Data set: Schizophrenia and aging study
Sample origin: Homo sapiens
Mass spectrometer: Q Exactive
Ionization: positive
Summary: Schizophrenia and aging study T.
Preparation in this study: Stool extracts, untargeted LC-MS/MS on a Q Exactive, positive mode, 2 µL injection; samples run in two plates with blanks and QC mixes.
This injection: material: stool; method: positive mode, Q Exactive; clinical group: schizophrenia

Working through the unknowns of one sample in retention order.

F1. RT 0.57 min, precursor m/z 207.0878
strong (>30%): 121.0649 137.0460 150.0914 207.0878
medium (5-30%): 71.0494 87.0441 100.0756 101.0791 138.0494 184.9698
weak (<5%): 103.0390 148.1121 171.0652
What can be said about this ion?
Best ion formula, uncertain: C9H11N4O2+.
Fragment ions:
207.0878: C9H11N4O2+ (precursor)
137.0460: C5H5N4O+ (loss of C4H6O)
87.0441: C4H7O2+
71.0494: C4H7O+

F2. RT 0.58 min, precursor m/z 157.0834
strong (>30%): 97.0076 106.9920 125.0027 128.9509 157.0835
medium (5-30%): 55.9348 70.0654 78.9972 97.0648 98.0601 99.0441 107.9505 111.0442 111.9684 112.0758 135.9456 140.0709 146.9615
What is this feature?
Small ions: 112.0758 C6H10NO+, 111.0442 C6H7O2+, 99.0441 C5H7O2+, 98.0601 C5H8NO+. No formula scored well. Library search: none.

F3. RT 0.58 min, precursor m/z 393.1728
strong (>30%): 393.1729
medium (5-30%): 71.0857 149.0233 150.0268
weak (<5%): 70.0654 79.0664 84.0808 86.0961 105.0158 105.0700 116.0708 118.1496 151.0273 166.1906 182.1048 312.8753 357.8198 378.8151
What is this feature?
Small ions: 116.0708 C5H10NO2+, 105.0700 C8H9+, 86.0961 C5H12N+, 84.0808 C5H10N+, 71.0857 C5H11+, 70.0654 C4H8N+. No formula scored well. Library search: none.

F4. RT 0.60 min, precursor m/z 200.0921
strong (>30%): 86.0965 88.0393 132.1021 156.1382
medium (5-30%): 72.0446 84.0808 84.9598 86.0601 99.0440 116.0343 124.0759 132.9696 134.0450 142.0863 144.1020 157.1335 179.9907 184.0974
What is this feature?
Best ion formula, uncertain: C9H14NO4+. This scan alone may not settle the call.
Fragment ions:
144.1020: C7H14NO2+ (loss of C2O2)
142.0863: C7H12NO2+ (loss of C2H2O2)
134.0450: C4H8NO4+ (loss of C5H6)
124.0759: C7H10NO+ (loss of C2H4O3)
116.0343: C4H6NO3+ (loss of C5H8O)
99.0440: C5H7O2+
88.0393: C3H6NO2+
86.0965: C5H12N+
86.0601: C4H8NO+
84.0808: C5H10N+
72.0446: C3H6NO+

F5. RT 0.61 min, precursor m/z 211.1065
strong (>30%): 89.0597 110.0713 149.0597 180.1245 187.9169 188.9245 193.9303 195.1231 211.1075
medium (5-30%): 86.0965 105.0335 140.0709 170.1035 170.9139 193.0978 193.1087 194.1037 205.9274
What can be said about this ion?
Small ions: 170.1035 C6H12N5O+, 140.0709 C7H10NO2+, 89.0597 C4H9O2+, 86.0965 C5H12N+. No formula scored well. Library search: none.

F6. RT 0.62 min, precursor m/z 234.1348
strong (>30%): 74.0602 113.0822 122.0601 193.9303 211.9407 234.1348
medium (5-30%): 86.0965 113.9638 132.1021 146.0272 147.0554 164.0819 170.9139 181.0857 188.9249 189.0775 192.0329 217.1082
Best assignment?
Ion formula C11H16N5O+; adduct and structure open. This scan alone may not settle the call.

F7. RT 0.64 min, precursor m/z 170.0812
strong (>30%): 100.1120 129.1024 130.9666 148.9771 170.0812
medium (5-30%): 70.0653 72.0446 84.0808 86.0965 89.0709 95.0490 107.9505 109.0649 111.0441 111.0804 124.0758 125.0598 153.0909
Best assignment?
Ion formula C8H12NO3+; adduct and structure open. This scan alone may not settle the call. Much of the strong signal is not assigned to this ion.

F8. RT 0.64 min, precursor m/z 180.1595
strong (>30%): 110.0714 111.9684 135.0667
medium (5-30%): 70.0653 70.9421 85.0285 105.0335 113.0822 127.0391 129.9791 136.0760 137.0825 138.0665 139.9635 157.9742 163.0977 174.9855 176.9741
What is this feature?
Reads as inorganic or metal-containing ion. This scan alone may not settle the call.
